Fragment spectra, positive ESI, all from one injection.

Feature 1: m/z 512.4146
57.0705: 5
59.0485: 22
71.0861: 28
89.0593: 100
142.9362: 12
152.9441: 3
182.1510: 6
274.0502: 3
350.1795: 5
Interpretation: [M+NH4]+ of C26H54O8; a weak lead is Dodecylheptaglycol, CCCCCCCCCCCCOCCOCCOCCOCCOCCOCCOCCO or something close to it. Likely class: Organooxygen compounds. Elutes at 204 s.
Fragment ions: 57.0705 C4H9+ | 59.0485 C3H7O+ | 71.0861 C5H11+ | 89.0593 C4H9O2+
Candidates for C26H54O8 [M+NH4]+, with the chance of each: 0.66 Dodecylheptaglycol, CCCCCCCCCCCCOCCOCCOCCOCCOCCOCCOCCO | 0.34 none of these

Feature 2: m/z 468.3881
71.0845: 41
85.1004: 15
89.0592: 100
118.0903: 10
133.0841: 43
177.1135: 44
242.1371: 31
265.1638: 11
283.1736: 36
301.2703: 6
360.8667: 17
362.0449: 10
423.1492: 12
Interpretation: Tentative composition C24H54NO7+. This scan alone may not settle the call. Elutes at 204 s.
Fragment ions: 71.0845 C5H11+ | 85.1004 C6H13+ | 283.1736 C12H27O7+ (loss of C12H27N)
Candidates for C24H50O7 [M+NH4]+, with the chance of each: 0.21 Hexaethylene glycol monododecyl ether, CCCCCCCCCCCCOCCOCCOCCOCCOCCOCCO | 0.79 none of these

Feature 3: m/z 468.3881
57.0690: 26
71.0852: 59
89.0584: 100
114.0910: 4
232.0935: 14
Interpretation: Tentative composition C24H54NO7+. This scan alone may not settle the call. Elutes at 204 s.

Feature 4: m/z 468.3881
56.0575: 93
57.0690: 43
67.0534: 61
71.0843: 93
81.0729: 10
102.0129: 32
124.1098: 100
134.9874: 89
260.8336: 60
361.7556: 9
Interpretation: Tentative composition C24H54NO7+. This scan alone may not settle the call. Much of the strong signal is not assigned to this ion. Elutes at 204 s.

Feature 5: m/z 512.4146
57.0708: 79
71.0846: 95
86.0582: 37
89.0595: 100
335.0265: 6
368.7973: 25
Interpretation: [M+NH4]+ of C26H54O8; a weak lead is Dodecylheptaglycol, CCCCCCCCCCCCOCCOCCOCCOCCOCCOCCOCCO or something close to it. Likely class: Organooxygen compounds. This scan alone may not settle the call. Elutes at 205 s.
Fragment ions: 57.0708 C4H9+ | 71.0846 C5H11+ | 89.0595 C4H9O2+
Candidates for C26H54O8 [M+NH4]+, with the chance of each: 0.57 Dodecylheptaglycol, CCCCCCCCCCCCOCCOCCOCCOCCOCCOCCOCCO | 0.43 none of these

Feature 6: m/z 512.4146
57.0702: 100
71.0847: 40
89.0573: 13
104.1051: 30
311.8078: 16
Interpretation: Tentative composition C30H58NO3S+. Elutes at 205 s.
Fragment ions: 57.0702 C4H9+ | 71.0847 C5H11+
Candidates for C30H54O3S [M+NH4]+, with the chance of each: 0.06 2-tetracosylbenzenesulfonic acid, CCCCCCCCCCCCCCCCCCCCCCCCc1ccccc1S(=O)(=O)O | 0.03 4-tetracosylbenzenesulfonic acid, CCCCCCCCCCCCCCCCCCCCCCCCc1ccc(S(=O)(=O)O)cc1 | 0.03 2,3-didodecylbenzenesulfonic acid, CCCCCCCCCCCCc1cccc(S(=O)(=O)O)c1CCCCCCCCCCCC | 0.88 none of these

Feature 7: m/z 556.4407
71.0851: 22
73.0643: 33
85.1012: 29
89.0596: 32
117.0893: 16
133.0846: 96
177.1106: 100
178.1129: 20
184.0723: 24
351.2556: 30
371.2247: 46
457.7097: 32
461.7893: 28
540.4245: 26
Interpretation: Ion C28H62NO9+, likely [M+NH4]+ of C28H58O9; structure open. Elutes at 205 s.

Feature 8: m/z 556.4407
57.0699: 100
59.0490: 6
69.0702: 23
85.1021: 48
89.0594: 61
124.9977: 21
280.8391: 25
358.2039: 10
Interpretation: [M+NH4]+ of C28H58O9; a weak lead is Octaethylene glycol monododecyl ether, CCCCCCCCCCCCOCCOCCOCCOCCOCCOCCOCCOCCO or something close to it. Elutes at 206 s.
Fragment ions: 57.0699 C4H9+ | 59.0490 C3H7O+ | 69.0702 C5H9+ | 85.1021 C6H13+ | 89.0594 C4H9O2+
Candidates for C28H58O9 [M+NH4]+, with the chance of each: 0.36 Octaethylene glycol monododecyl ether, CCCCCCCCCCCCOCCOCCOCCOCCOCCOCCOCCOCCO | 0.07 CCCCCCCCCCOCCOCCOCCOCCOCCOCCOCCOCCOCC | 0.57 none of these

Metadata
Source: Tunicata
MS platform: 6545 Q-TOF LC/MS
Preparation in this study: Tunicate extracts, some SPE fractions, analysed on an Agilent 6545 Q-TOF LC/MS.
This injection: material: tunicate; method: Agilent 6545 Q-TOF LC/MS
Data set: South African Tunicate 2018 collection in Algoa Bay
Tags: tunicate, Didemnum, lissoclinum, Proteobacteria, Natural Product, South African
